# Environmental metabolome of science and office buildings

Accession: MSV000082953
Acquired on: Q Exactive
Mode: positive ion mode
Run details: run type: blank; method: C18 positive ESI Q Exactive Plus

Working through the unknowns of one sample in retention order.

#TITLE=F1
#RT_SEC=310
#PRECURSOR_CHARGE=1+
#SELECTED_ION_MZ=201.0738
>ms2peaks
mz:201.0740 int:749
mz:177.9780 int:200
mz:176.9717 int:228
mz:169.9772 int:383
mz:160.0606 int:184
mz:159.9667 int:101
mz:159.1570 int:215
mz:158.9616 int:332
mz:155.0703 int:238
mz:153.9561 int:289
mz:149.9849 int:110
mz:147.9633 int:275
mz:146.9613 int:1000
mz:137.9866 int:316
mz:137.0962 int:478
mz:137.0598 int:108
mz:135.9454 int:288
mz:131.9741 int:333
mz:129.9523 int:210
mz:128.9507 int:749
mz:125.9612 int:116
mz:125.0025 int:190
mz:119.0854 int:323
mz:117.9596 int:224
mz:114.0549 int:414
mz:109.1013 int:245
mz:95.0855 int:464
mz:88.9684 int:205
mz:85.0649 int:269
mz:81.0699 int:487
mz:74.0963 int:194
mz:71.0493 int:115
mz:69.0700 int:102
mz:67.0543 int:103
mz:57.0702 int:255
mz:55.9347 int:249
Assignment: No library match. No confident formula. By mass alone: 160.0606 C6H10NO4+, 95.0855 C7H11+, 85.0649 C5H9O+, 81.0699 C6H9+, 71.0493 C4H7O+, 69.0700 C5H9+, 57.0702 C4H9+.

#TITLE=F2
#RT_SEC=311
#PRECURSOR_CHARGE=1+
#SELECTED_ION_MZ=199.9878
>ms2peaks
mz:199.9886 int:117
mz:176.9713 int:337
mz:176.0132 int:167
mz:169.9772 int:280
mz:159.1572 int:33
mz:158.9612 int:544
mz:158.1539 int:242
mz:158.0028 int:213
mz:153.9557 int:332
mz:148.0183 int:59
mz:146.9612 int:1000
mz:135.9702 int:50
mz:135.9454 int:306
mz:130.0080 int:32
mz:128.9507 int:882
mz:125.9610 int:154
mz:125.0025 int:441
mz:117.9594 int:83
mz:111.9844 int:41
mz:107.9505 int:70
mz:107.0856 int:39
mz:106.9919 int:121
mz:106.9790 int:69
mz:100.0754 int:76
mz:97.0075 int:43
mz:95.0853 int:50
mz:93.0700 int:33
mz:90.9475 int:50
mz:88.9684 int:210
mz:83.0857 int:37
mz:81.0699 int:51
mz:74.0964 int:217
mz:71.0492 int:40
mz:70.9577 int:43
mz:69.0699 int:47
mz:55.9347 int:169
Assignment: Probably not a sample metabolite as such: iron adduct ion, FeC5H8N2O3+. Estimated probability 0.95.

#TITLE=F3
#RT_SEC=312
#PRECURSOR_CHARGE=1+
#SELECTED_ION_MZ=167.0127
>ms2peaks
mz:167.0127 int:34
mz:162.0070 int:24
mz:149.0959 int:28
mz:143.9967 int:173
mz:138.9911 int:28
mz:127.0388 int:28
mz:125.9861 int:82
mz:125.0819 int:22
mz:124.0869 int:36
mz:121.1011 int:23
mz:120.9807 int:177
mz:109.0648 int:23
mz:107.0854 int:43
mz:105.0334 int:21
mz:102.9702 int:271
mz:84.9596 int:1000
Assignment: Likely inorganic or metal-containing ion. Estimated probability 0.80.

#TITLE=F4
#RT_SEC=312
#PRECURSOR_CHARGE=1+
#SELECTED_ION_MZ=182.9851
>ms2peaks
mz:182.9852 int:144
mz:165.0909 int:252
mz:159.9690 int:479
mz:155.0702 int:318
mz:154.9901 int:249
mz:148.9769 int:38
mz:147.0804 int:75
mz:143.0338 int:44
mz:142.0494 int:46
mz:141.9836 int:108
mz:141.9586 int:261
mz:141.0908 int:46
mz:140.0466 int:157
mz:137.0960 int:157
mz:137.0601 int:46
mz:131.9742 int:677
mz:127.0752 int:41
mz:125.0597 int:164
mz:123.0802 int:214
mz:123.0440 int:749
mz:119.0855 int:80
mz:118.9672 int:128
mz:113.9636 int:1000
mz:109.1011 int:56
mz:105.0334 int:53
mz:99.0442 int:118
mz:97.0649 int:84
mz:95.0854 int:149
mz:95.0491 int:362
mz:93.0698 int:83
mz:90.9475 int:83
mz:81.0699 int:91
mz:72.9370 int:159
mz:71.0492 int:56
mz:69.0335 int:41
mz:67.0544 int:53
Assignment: Probably not a sample metabolite as such: iron adduct ion, FeC5H7N2O2+. Estimated probability 0.88.

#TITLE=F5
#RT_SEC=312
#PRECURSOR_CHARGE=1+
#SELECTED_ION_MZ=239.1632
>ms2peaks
mz:239.1647 int:730 <C14H23O3+ precursor>
mz:221.1534 int:248 <C14H21O2+ loss of H2O>
mz:221.1171 int:153
mz:216.0114 int:134
mz:198.0012 int:134
mz:195.1228 int:110
mz:195.0484 int:41
mz:179.1066 int:56 <C11H15O2+ loss of C3H8O>
mz:175.1118 int:93 <C12H15O+ loss of C2H8O2>
mz:163.0753 int:155
mz:153.0908 int:46 <C9H13O2+ loss of C5H10O>
mz:147.1169 int:41 <C11H15+ loss of C3H8O3>
mz:137.0962 int:147 <C9H13O+>
mz:133.0859 int:497
mz:130.1588 int:38
mz:123.0801 int:46 <C8H11O+>
mz:121.1012 int:113 <C9H13+>
mz:119.0854 int:48 <C9H11+>
mz:111.0806 int:45 <C7H11O+>
mz:111.0442 int:50 <C6H7O2+>
mz:109.1011 int:217 <C8H13+>
mz:109.0651 int:93 <C7H9O+>
mz:107.0856 int:101 <C8H11+>
mz:105.0335 int:536 <C7H5O+>
mz:99.0439 int:47 <C5H7O2+>
mz:95.0854 int:275 <C7H11+>
mz:95.0492 int:149 <C6H7O+>
mz:93.0698 int:46 <C7H9+>
mz:89.0596 int:1000
mz:83.0855 int:96 <C6H11+>
mz:83.0492 int:50 <C5H7O+>
mz:81.0699 int:132 <C6H9+>
mz:69.0701 int:105 <C5H9+>
mz:67.0543 int:93 <C5H7+>
mz:59.0495 int:122 <C3H7O+>
mz:57.0702 int:291 <C4H9+>
Assignment: Likely formula C14H22O3 ([M+H]+, ion C14H23O3+). Estimated probability 0.86.

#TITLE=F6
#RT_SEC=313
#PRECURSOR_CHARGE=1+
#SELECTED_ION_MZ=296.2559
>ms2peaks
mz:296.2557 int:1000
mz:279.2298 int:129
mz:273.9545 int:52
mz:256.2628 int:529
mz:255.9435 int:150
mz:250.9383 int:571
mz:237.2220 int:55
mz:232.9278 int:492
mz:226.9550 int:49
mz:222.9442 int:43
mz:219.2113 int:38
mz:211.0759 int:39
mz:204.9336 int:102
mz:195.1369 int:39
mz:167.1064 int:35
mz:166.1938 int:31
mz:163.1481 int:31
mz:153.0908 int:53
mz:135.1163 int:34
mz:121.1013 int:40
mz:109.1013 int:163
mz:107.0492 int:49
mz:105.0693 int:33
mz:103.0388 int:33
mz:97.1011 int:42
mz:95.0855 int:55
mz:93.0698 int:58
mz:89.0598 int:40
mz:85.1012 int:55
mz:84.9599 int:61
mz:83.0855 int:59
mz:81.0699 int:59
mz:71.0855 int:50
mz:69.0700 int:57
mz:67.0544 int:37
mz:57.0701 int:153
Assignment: Ion formula C16H35NNaO2+; adduct and structure open. Another ion of the same compound would help confirm this.

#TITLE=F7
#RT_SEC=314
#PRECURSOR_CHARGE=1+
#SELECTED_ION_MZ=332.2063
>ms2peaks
mz:308.9004 int:21
mz:240.2693 int:22
mz:190.1160 int:41
mz:189.1122 int:245 <C9H17O4+>
mz:150.0629 int:39
mz:149.0596 int:1000 <C9H9O2+>
mz:135.0029 int:79
mz:125.0961 int:179 <C8H13O+>
mz:113.0600 int:39
mz:105.0336 int:75 <C7H5O+>
mz:97.1012 int:103 <C7H13+>
mz:91.0546 int:21
mz:81.0700 int:36
Assignment: Tentative composition C16H30NO6+. The call may need more than this one scan. Estimated probability 0.64.

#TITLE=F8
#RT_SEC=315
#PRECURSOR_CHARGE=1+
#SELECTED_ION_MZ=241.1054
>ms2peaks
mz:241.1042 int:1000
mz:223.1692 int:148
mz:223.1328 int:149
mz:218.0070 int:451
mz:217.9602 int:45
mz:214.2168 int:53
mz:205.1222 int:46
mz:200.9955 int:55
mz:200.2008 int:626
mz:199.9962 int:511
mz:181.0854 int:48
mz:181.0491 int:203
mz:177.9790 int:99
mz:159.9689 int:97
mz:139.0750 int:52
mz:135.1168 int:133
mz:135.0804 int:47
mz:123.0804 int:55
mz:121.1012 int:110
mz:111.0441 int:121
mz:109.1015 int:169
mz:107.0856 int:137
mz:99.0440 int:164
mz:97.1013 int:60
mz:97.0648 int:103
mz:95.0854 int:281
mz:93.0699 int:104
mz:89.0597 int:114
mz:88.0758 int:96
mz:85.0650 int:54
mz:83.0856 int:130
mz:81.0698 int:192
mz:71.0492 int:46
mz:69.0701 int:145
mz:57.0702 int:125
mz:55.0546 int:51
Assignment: Tentative composition C10H18NaO5+.

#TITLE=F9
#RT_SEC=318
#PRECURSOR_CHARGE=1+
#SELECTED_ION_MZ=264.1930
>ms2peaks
mz:264.1933 int:1000 <C14H27NNaO2+ precursor>
mz:247.1307 int:67
mz:223.0947 int:47
mz:219.1737 int:105
mz:219.1394 int:25
mz:205.1223 int:28
mz:181.0859 int:24
mz:159.0808 int:34
mz:135.1167 int:27 <C10H15+>
mz:123.0807 int:32 <C8H11O+>
mz:121.1014 int:31 <C9H13+>
mz:109.1010 int:46 <C8H13+>
mz:107.0859 int:26 <C8H11+>
mz:105.0699 int:35 <C8H9+>
mz:99.0442 int:46 <C5H7O2+>
mz:95.0854 int:94 <C7H11+>
mz:95.0491 int:44 <C6H7O+>
mz:93.0702 int:23 <C7H9+>
mz:85.0647 int:44 <C5H9O+>
mz:83.0853 int:28 <C6H11+>
mz:81.0696 int:39 <C6H9+>
mz:69.0698 int:24 <C5H9+>
mz:67.0544 int:32 <C5H7+>
mz:57.0703 int:35 <C4H9+>
Assignment: Ion formula C14H27NNaO2+; adduct and structure open. Another ion of the same compound would help confirm this. Estimated probability 0.97.

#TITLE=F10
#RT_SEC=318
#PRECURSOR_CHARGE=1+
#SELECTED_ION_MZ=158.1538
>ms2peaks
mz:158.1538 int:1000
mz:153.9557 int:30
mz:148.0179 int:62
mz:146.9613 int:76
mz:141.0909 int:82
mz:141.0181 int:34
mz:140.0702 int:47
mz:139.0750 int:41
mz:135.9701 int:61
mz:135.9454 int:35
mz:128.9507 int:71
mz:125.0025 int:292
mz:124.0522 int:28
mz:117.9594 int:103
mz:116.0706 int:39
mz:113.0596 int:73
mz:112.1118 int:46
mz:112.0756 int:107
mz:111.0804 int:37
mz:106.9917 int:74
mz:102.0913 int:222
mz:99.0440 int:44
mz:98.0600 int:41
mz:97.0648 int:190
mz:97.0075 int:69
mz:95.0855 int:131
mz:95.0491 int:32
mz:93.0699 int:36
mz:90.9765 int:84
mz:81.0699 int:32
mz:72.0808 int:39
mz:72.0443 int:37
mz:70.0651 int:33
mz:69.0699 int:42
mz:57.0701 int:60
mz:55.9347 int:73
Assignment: Tentative composition C9H20NO+.

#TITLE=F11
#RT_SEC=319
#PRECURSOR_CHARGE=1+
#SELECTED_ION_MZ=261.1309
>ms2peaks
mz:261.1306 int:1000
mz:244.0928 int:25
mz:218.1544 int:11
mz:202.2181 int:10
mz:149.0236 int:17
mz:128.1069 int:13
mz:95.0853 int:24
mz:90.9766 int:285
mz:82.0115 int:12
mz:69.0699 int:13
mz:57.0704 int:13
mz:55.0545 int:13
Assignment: Tentative composition C10H22NaO6+. Another ion of the same compound would help confirm this.

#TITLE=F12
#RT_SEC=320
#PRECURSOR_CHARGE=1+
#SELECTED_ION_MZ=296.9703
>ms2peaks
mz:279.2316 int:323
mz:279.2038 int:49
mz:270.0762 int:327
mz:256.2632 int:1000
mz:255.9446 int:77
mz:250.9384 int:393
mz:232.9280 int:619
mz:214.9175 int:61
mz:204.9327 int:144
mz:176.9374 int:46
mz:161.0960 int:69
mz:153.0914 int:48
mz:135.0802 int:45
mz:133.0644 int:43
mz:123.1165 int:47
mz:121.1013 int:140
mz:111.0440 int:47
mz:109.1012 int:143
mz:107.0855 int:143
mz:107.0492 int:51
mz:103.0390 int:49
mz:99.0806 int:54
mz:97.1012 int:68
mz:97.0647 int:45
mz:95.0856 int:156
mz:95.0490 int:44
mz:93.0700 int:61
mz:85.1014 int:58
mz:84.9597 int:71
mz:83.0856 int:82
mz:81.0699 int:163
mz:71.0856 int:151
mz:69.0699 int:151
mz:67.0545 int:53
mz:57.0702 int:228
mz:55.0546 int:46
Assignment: Likely inorganic or metal-containing ion. A better scan would help confirm this. Estimated probability 0.78.

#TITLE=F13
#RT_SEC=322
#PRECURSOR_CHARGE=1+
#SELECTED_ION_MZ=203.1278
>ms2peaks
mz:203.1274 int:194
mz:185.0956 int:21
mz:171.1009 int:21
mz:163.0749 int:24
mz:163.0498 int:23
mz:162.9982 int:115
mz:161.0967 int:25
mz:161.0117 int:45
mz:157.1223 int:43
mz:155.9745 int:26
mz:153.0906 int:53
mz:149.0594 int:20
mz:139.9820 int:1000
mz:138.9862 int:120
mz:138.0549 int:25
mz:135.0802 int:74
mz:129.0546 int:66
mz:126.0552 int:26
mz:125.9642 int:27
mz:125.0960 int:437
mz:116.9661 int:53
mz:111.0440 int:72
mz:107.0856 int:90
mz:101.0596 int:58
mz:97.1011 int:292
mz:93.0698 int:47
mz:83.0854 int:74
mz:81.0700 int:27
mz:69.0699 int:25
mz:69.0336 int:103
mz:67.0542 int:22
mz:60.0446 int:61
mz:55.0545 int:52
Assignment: Likely formula C10H18O4 ([M+H]+, ion C10H19O4+). Much of the strong signal is not assigned to this ion.

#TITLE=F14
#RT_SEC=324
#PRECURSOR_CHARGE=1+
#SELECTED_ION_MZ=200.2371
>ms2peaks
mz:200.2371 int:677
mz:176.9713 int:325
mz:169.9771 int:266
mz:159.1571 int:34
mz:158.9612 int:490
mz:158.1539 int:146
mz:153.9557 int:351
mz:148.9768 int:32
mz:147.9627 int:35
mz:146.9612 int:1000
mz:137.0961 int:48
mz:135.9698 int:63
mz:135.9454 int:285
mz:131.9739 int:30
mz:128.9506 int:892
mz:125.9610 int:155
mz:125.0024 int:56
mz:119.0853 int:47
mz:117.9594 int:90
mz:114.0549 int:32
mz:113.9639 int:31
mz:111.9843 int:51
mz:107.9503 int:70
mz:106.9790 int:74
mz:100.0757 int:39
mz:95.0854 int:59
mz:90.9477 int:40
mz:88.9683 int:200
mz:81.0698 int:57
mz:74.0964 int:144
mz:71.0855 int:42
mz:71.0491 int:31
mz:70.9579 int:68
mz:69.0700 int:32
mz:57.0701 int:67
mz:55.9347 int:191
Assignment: Tentative composition C13H30N+. A better scan would help confirm this. Much of the strong signal is not assigned to this ion.

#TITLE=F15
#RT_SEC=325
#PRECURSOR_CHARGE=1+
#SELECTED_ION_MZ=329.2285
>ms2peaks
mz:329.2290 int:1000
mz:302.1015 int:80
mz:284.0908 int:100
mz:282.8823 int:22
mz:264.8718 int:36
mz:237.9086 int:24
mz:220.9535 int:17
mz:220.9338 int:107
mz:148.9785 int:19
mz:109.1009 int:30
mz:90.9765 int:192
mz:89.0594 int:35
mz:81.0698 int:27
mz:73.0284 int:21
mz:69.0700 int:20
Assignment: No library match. No confident formula. By mass alone: 109.1009 C8H13+, 89.0594 C4H9O2+, 81.0698 C6H9+, 73.0284 C3H5O2+, 69.0700 C5H9+. Often a marker: 89.0594 (polyethylene glycol unit); isomers are possible.

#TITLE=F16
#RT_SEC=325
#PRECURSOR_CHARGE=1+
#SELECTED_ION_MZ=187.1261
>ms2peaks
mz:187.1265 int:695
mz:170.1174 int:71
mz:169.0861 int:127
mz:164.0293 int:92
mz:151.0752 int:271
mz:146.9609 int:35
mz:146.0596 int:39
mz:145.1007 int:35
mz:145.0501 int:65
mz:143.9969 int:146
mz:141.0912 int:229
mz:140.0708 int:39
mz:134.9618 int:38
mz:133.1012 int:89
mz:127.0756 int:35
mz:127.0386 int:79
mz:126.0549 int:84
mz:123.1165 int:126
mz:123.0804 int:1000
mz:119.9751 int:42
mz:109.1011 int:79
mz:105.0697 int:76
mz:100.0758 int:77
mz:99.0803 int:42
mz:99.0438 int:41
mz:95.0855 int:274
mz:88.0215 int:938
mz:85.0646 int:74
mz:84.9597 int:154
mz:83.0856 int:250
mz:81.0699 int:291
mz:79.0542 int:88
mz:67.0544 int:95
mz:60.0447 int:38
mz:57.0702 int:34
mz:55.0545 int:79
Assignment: Tentative composition C9H19N2S+.
